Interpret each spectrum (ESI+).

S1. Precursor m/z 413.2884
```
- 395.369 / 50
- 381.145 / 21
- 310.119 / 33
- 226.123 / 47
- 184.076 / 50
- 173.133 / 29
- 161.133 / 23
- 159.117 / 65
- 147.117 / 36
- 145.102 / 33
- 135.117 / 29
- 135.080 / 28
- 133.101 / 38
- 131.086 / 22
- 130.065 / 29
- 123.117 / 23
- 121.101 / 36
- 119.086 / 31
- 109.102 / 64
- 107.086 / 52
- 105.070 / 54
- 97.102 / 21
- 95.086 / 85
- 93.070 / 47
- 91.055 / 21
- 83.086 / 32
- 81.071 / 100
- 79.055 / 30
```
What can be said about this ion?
Small ions: 173.133 C13H17+, 161.133 C12H17+, 159.117 C12H15+, 147.117 C11H15+, 145.102 C11H13+, 135.117 C10H15+, 135.080 C9H11O+, 133.101 C10H13+, 131.086 C10H11+, 130.065 C9H8N+, 123.117 C9H15+, 121.101 C9H13+, 119.086 C9H11+, 109.102 C8H13+, 107.086 C8H11+, 105.070 C8H9+, 97.102 C7H13+, 95.086 C7H11+, 93.070 C7H9+, 91.055 C7H7+, 83.086 C6H11+. Possible markers: 130.065 (indole methylene), 91.055 (benzyl or tropylium). Observed at 13.9 min.

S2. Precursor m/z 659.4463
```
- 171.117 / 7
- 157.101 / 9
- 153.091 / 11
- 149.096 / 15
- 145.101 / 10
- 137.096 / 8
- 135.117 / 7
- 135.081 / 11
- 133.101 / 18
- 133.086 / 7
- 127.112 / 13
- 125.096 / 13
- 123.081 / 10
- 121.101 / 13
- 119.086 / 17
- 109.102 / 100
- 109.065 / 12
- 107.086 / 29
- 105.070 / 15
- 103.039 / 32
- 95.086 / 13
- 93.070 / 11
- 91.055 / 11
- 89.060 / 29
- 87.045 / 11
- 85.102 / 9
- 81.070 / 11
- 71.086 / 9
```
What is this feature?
Ranked ion formulas (unconfirmed): C46H59O3+ (100% of fragment height). The first would be C46H58O3 as [M+H]+. If C46H59O3+: peaks explained: 171.117 C13H15+, 157.101 C12H13+, 153.091 C9H13O2+, 149.096 C10H13O+, 145.101 C11H13+, 137.096 C9H13O+, 135.117 C10H15+, 135.081 C9H11O+, 133.101 C10H13+, 127.112 C8H15O+, 125.096 C8H13O+, 123.081 C8H11O+, 121.101 C9H13+, 119.086 C9H11+, 109.102 C8H13+, 109.065 C7H9O+, 107.086 C8H11+, 105.070 C8H9+, 103.039 C4H7O3+, 95.086 C7H11+, 93.070 C7H9+, 91.055 C7H7+, 87.045 C4H7O2+, 85.102 C6H13+, 81.070 C6H9+, 71.086 C5H11+. Observed at 13.9 min.

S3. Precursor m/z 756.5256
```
- 675.445 / 9
- 657.436 / 17 = C39H61O8+ (loss of C2H13NO3)
- 265.180 / 16 = C16H25O3+
- 177.127 / 11 = C12H17O+
- 167.107 / 41 = C10H15O2+
- 159.117 / 24 = C12H15+
- 149.132 / 10 = C11H17+
- 149.096 / 65 = C10H13O+
- 137.096 / 17 = C9H13O+
- 135.117 / 10 = C10H15+
- 135.080 / 21 = C9H11O+
- 133.101 / 18 = C10H13+
- 131.086 / 13 = C10H11+
- 125.096 / 95 = C8H13O+
- 123.081 / 35 = C8H11O+
- 121.101 / 24 = C9H13+
- 119.086 / 17 = C9H11+
- 111.081 / 11 = C7H11O+
- 109.102 / 29 = C8H13+
- 109.065 / 16 = C7H9O+
- 107.086 / 100 = C8H11+
- 105.070 / 18 = C8H9+
- 95.086 / 30 = C7H11+
- 93.070 / 23 = C7H9+
- 91.055 / 11 = C7H7+
- 83.086 / 11 = C6H11+
- 81.070 / 23 = C6H9+
- 79.055 / 12 = C6H7+
```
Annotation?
[M+NH4]+ of C41H70O11; a weak lead is COCC1(O)OC(C2CC(C)C(C3(C)CCC(C4(C)CC(C)C5(OC(CC6CCC(C)C(C(C)C(=O)O)O6)CC(OC)C5C)O4)O3)O2)C(C)CC1C or something close to it. (p = 0.52). Observed at 14.0 min.

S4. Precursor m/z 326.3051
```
- 326.305 / 100 = precursor
- 309.279 / 40 = C20H37O2+ (loss of NH3)
- 308.295 / 17 = C20H38NO+ (loss of H2O)
- 265.252 / 4 = C18H33O+ (loss of C2H7NO)
- 247.242 / 4 = C18H31+ (loss of C2H9NO2)
- 178.050 / 6
- 149.132 / 4 = C11H17+
- 135.117 / 11 = C10H15+
- 131.049 / 2
- 123.117 / 3 = C9H15+
- 121.101 / 14 = C9H13+
- 111.117 / 4 = C8H15+
- 109.101 / 11 = C8H13+
- 107.086 / 8 = C8H11+
- 107.049 / 4 = C7H7O+
- 103.055 / 6 = C8H7+
- 99.045 / 2 = C5H7O2+
- 97.102 / 15 = C7H13+
- 97.065 / 3 = C6H9O+
- 95.086 / 25 = C7H11+
- 95.050 / 2 = C6H7O+
- 93.070 / 12 = C7H9+
- 91.055 / 3 = C7H7+
- 85.102 / 2 = C6H13+
- 83.086 / 20 = C6H11+
- 81.071 / 21 = C6H9+
- 79.055 / 11 = C6H7+
- 71.086 / 3 = C5H11+
```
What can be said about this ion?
Tentatively the lipid NAE 18:1 (C20H39NO2, [M+H]+). (p = 0.52). Observed at 14.0 min.

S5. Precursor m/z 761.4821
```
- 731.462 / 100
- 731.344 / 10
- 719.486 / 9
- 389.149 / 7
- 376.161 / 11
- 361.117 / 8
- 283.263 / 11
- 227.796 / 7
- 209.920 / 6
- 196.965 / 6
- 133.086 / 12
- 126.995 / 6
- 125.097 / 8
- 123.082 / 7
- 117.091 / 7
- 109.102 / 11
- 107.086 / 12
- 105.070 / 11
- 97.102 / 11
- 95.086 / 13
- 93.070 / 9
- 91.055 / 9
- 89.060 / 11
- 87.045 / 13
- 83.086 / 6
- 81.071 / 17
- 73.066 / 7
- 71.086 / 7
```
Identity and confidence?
The ion is C41H70NaO11+. This scan alone may not settle the call. Observed at 14.1 min.

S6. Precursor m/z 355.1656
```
- 355.165 / 100 = precursor
- 337.293 / 13
- 337.155 / 28 = C20H21N2O3+ (loss of H2O)
- 295.144 / 3 = C18H19N2O2+ (loss of C2H4O2)
- 294.136 / 4
- 271.144 / 5 = C16H19N2O2+ (loss of C4H4O2)
- 254.117 / 31 = C16H16NO2+
- 243.149 / 2 = C15H19N2O+
- 226.123 / 3 = C15H16NO+
- 216.138 / 17 = C14H18NO+
- 215.130 / 45 = C14H17NO+•
- 214.123 / 5 = C14H16NO+
- 201.115 / 4
- 200.107 / 5 = C13H14NO+
- 184.112 / 6 = C13H14N+
- 174.091 / 14 = C11H12NO+
- 173.084 / 6 = C11H11NO+•
- 169.089 / 6 = C12H11N+•
- 154.050 / 2 = C7H8NO3+
- 148.076 / 10 = C9H10NO+
- 130.065 / 11 = C9H8N+
- 120.081 / 4 = C8H10N+
- 109.102 / 3 = C8H13+
- 100.040 / 3 = C4H6NO2+
- 97.102 / 3 = C7H13+
- 95.086 / 4 = C7H11+
- 83.086 / 3 = C6H11+
- 81.070 / 4 = C6H9+
```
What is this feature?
Tentatively Asperorydine H, CNc1cccc2c1C(=O)C1C3C(O)=C(C(C)=O)C(=O)N3C(C)(C)C1C2 (C20H22N2O4, [M+H]+). (p = 0.64). Observed at 14.1 min.
Possible structures for C20H22N2O4 [M+H]+ (probability): Asperorydine H, CNc1cccc2c1C(=O)C1C3C(O)=C(C(C)=O)C(=O)N3C(C)(C)C1C2 0.64; not listed 0.36

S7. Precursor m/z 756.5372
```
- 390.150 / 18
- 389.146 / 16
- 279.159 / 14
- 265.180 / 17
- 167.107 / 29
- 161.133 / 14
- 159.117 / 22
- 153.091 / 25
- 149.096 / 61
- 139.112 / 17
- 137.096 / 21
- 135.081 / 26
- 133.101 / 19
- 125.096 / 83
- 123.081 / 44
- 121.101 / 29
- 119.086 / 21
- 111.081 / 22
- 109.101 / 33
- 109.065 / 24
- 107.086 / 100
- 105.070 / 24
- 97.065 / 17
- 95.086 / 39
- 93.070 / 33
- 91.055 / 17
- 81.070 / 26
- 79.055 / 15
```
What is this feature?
Small ions: 167.107 C10H15O2+, 161.133 C12H17+, 159.117 C12H15+, 149.096 C10H13O+, 139.112 C9H15O+, 137.096 C9H13O+, 135.081 C9H11O+, 133.101 C10H13+, 125.096 C8H13O+, 123.081 C8H11O+, 121.101 C9H13+, 119.086 C9H11+, 111.081 C7H11O+, 109.101 C8H13+, 109.065 C7H9O+, 107.086 C8H11+, 105.070 C8H9+, 97.065 C6H9O+, 95.086 C7H11+, 93.070 C7H9+, 91.055 C7H7+, 81.070 C6H9+. Possible markers: 91.055 (benzyl or tropylium). Ranked ion formulas (unconfirmed): C52H70NO3+ (100% of fragment height). Observed at 14.1 min.

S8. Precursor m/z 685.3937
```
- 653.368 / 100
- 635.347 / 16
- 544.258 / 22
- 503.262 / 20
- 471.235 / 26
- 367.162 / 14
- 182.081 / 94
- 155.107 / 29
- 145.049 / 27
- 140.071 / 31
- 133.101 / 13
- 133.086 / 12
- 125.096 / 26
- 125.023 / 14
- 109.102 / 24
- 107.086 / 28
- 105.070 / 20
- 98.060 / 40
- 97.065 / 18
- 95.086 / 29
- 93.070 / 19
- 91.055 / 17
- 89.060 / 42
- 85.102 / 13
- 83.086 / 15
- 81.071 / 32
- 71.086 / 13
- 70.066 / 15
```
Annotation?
Neutral losses: CH4O to 653.368. Small ions: 155.107 C9H15O2+, 145.049 C6H9O4+, 140.071 C7H10NO2+, 133.101 C10H13+, 133.086 C6H13O3+, 125.096 C8H13O+, 125.023 C6H5O3+, 109.102 C8H13+, 107.086 C8H11+, 105.070 C8H9+, 98.060 C5H8NO+, 95.086 C7H11+, 93.070 C7H9+, 91.055 C7H7+, 89.060 C4H9O2+, 85.102 C6H13+, 83.086 C6H11+. Possible markers: 91.055 (benzyl or tropylium), 89.060 (polyethylene glycol unit). Observed at 14.1 min.

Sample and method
Study organism: Streptomyces
Mass spectrometer: Q Exactive
Genotype: wild type
Extract: methanol
Data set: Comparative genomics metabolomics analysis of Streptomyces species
